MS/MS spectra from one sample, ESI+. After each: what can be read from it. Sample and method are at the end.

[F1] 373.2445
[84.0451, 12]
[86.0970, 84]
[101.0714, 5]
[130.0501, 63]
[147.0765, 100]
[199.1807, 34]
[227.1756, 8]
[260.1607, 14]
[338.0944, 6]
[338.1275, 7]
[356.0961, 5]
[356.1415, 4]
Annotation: [M+H]+ of C17H32N4O5; a weak lead is Ile-Ile-Gln, CCC(C)C(N)C(=O)NC(C(=O)NC(CCC(N)=O)C(=O)O)C(C)CC or something close to it. Retention time: 150 s.
Chance of each structure for C17H32N4O5 [M+H]+: Leu-Leu-Gln, CC(C)CC(N)C(=O)NC(CC(C)C)C(=O)NC(CCC(N)=O)C(=O)O: 12% | Ile-Ile-Gln, CCC(C)C(N)C(=O)NC(C(=O)NC(CCC(N)=O)C(=O)O)C(C)CC: 9% | Leu-Ile-Gln, CCC(C)C(NC(=O)C(N)CC(C)C)C(=O)NC(CCC(N)=O)C(=O)O: 8% | Ile-Leu-Gln, CCC(C)C(N)C(=O)NC(CC(C)C)C(=O)NC(CCC(N)=O)C(=O)O: 7% | something else: 64%

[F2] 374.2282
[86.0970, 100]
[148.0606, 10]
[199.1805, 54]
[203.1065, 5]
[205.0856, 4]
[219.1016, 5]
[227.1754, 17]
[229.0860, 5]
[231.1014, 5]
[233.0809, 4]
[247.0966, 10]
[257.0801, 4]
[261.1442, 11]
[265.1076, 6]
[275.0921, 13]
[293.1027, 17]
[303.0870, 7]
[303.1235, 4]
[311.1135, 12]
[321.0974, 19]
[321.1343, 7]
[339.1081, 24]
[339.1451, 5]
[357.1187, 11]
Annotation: Tentative composition C17H32N3O6+. Retention time: 174 s.
Chance of each structure for C17H31N3O6 [M+H]+: Leu-Leu-Glu, CC(C)CC(N)C(=O)NC(CC(C)C)C(=O)NC(CCC(=O)O)C(=O)O: 20% | Ile-Ile-Glu, CCC(C)C(N)C(=O)NC(C(=O)NC(CCC(=O)O)C(=O)O)C(C)CC: 6% | Leu-Ile-Glu, CCC(C)C(NC(=O)C(N)CC(C)C)C(=O)NC(CCC(=O)O)C(=O)O: 6% | Ile-Leu-Glu, CCC(C)C(N)C(=O)NC(CC(C)C)C(=O)NC(CCC(=O)O)C(=O)O: 4% | something else: 64%

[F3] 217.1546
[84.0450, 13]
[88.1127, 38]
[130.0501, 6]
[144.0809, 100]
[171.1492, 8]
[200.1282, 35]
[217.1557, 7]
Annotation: Mass differences fit NH3 to 200.1282, C5H7NO3 to 88.1127. Likely formula C10H20N2O3 ([M+H]+, ion C10H21N2O3+). Retention time: 187 s.

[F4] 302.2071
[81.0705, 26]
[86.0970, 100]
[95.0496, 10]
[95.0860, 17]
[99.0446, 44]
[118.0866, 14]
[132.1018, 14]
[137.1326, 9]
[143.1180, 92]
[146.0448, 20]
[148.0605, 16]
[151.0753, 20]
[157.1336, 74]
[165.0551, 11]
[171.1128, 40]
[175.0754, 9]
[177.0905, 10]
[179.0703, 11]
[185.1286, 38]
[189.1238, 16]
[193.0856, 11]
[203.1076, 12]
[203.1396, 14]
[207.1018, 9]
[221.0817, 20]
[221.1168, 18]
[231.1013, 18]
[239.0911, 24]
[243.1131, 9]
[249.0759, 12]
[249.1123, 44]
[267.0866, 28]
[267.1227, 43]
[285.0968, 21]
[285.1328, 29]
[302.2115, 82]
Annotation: By mass alone: 157.1336 C8H17N2O+, 143.1180 C7H15N2O+, 86.0970 C5H12N+. Possible markers: 86.0970 (leucine or isoleucine immonium). Candidate ion formulas, none certain: C14H28N3O4+ (score 0.32, explains 64%). Retention time: 208 s.

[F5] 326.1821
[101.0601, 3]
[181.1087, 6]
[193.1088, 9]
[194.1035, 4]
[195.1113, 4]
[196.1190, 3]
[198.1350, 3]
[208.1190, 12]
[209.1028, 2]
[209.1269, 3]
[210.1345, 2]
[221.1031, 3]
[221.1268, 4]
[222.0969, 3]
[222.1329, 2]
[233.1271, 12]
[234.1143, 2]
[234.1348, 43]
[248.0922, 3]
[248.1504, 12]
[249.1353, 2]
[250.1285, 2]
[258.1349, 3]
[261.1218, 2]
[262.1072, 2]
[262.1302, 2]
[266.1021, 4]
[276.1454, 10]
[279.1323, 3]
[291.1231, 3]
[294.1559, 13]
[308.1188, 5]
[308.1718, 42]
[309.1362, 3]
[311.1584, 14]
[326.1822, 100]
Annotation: Mass differences fit H2O to 308.1718, CH4O to 294.1559. Likely formula C14H23N5O4 ([M+H]+, ion C14H24N5O4+). Retention time: 220 s.

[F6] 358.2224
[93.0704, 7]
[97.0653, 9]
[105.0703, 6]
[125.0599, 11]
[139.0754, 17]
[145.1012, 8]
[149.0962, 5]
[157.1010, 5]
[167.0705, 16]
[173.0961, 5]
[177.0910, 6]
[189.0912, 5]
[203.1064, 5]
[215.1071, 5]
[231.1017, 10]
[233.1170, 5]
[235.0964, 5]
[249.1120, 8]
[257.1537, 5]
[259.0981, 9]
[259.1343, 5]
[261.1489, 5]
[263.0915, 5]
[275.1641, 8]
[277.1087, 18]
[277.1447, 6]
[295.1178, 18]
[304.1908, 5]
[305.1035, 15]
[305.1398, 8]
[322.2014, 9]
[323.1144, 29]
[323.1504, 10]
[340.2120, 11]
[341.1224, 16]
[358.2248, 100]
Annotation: Mass differences fit H2O to 340.2120, 2 H2O to 322.2014, 3 H2O to 304.1908. By mass alone: 125.0599 C7H9O2+, 97.0653 C6H9O+, 93.0704 C7H9+. Retention time: 247 s.

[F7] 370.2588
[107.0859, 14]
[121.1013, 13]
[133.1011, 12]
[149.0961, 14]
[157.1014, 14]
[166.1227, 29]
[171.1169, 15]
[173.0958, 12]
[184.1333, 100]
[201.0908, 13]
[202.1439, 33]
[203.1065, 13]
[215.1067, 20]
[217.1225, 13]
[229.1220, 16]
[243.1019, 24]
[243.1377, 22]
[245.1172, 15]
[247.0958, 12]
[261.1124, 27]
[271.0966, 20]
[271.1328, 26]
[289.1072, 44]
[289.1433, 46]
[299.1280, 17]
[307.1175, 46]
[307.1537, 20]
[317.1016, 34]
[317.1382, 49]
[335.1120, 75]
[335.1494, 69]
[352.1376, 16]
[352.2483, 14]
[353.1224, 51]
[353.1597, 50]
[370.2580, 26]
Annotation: Mass differences fit H2O to 352.2483. Tentative composition C20H36NO5+. Much of the strong signal is not assigned to this ion. Retention time: 261 s.

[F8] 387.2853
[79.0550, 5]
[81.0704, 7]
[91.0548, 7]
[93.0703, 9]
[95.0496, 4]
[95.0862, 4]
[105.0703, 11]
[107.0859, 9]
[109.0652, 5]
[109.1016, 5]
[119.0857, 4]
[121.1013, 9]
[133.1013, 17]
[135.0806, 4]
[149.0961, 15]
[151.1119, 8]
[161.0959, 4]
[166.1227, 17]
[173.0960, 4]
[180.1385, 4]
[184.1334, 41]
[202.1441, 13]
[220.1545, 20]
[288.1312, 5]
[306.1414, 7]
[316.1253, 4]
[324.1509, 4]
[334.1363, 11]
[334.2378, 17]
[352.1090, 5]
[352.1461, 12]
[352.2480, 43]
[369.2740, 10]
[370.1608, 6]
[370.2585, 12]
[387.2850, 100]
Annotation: Ion formula C20H39N2O5+; adduct and structure open. Retention time: 271 s.

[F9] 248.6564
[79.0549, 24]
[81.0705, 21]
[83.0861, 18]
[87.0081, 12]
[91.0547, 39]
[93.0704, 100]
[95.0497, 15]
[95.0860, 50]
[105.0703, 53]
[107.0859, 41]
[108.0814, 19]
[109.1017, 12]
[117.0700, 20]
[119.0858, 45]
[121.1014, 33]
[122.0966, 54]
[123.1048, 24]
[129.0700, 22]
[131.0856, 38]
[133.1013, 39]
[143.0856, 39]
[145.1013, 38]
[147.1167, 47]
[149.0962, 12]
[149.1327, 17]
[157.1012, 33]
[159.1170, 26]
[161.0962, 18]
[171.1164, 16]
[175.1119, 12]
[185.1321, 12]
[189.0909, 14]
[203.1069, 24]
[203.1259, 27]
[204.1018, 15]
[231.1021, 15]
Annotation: Not annotated. Retention time: 301 s.

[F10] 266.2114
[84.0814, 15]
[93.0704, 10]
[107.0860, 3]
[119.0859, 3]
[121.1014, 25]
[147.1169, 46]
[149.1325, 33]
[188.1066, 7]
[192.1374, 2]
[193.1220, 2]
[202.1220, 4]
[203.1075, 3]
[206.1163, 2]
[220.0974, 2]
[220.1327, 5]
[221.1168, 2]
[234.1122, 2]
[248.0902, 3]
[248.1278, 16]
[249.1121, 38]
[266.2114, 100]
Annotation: Tentative composition C16H28NO2+. Retention time: 301 s.

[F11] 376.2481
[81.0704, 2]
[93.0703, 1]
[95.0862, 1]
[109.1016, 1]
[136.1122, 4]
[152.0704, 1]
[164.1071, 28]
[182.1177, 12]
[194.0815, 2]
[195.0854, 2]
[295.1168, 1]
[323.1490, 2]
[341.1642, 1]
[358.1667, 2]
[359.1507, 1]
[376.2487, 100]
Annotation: Likely formula C22H33NO4 ([M+H]+, ion C22H34NO4+). Retention time: 318 s.

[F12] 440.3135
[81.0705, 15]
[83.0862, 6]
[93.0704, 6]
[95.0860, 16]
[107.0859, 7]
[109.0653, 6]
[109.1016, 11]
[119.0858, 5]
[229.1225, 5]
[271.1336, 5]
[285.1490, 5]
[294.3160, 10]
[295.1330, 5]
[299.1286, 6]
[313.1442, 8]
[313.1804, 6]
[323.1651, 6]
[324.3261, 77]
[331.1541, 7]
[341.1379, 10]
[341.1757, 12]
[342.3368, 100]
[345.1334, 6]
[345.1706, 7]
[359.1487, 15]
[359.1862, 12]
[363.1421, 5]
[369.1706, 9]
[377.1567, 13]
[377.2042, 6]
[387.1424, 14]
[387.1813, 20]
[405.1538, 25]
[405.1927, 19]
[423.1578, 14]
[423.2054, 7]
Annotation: Mass differences fit H3PO4 to 342.3368. By mass alone: 109.1016 C8H13+, 95.0860 C7H11+, 81.0705 C6H9+. Candidate ion formulas, none certain: C21H47NO6P+ (score 0.21, explains 32%). Retention time: 358 s.

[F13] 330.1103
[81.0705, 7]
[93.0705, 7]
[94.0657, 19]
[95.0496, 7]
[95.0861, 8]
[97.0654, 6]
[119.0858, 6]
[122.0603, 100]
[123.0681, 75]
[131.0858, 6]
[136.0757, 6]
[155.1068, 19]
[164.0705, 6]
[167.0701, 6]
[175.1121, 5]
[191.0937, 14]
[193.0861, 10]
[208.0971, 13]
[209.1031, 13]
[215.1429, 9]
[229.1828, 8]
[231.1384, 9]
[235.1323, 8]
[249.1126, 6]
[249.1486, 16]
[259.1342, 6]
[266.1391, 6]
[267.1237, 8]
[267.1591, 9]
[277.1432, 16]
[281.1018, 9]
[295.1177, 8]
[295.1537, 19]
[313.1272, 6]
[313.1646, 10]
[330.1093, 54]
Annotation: By mass alone: 155.1068 C9H15O2+, 122.0603 C7H8NO+, 94.0657 C6H8N+. Candidate ion formulas, none certain: C14H21NO6P+ (score 0.43, explains 54%). Retention time: 368 s.

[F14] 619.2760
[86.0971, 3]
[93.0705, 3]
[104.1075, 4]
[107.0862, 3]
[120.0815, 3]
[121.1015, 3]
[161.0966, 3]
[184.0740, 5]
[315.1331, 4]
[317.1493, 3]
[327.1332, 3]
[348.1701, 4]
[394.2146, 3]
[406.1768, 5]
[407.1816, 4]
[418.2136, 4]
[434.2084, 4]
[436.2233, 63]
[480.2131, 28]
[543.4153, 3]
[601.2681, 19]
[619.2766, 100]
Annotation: Mass differences fit H2O to 601.2681. Likely formula C33H38N4O8 ([M+H]+, ion C33H39N4O8+). Retention time: 376 s.

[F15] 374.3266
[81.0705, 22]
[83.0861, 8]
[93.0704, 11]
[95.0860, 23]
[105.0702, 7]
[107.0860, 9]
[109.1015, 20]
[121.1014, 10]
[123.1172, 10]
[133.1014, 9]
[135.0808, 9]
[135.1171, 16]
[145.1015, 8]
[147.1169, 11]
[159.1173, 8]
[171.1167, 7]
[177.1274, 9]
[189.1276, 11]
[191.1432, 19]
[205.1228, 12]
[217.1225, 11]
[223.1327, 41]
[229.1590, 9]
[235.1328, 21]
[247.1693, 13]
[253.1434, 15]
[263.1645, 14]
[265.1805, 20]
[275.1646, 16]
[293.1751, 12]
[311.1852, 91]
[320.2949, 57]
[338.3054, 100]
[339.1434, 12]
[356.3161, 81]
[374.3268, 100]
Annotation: Mass differences fit H2O to 356.3161, 2 H2O to 338.3054, 3 H2O to 320.2949. Tentative composition C21H44NO4+. Retention time: 382 s.

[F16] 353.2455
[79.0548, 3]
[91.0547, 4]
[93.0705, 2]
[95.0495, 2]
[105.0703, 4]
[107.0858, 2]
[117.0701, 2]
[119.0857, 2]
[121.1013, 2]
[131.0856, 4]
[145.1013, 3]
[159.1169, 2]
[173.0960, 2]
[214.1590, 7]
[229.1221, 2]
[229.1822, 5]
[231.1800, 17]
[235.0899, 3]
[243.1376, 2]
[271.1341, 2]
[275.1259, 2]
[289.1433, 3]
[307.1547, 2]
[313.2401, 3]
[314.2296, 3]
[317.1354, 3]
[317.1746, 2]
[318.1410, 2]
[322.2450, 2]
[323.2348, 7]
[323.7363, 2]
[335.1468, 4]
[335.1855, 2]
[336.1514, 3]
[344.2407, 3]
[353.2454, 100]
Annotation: Mass differences fit CH2O to 323.2348. By mass alone: 131.0856 C10H11+, 105.0703 C8H9+, 91.0547 C7H7+. Possible markers: 91.0547 (benzyl or tropylium). Retention time: 395 s.

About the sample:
Source given for the study: environmental samples
Mass spectrometer: Q Exactive
Preparation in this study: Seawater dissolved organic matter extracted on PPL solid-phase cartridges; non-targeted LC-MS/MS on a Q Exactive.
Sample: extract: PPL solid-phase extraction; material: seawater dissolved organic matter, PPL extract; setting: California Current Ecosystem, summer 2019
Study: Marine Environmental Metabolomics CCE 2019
